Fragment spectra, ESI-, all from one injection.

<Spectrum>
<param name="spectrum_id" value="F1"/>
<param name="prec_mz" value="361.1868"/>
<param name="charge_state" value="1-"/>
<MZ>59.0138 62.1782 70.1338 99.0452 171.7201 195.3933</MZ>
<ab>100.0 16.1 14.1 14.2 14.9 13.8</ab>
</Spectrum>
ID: The ion is C17H29O8-. Confidence 0.95. The spectrum may be mixed. Retention time: 76 s. Energy setting: 30.
Peak assignments: 59.0138: C2H3O2-; 99.0452: C5H7O2-

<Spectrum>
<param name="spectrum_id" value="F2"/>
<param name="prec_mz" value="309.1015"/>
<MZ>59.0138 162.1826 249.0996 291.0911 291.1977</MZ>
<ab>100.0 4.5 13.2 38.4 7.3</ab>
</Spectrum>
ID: Neutral losses: H2O to 291.0911. No formula scored well. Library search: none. The spectrum may be mixed. Retention time: 76 s. Energy setting: 30.

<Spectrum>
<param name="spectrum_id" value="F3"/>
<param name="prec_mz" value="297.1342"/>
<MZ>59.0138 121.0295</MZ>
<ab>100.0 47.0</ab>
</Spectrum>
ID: Best ion formula, uncertain: C15H21O6-. This scan alone may not settle the call. Confidence 0.89. The spectrum may be mixed. Retention time: 77 s. Energy setting: 30.
Peak assignments: 59.0138: C2H3O2-; 121.0295: C7H5O2- loss of C8H16O4

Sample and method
Organism: Caenorhabditis elegans
Acquired on: Thermo Orbitrap ID-X Tribrid
Preparation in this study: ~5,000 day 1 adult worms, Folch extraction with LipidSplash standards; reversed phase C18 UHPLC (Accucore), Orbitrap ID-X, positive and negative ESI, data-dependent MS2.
This injection: time: day 1 adult; genotype: wild type; medium: NGM plates with OP50, 51 mM NaCl; method: negative mode lipidomics, C18; material: whole worms (day 1 adults)
Study: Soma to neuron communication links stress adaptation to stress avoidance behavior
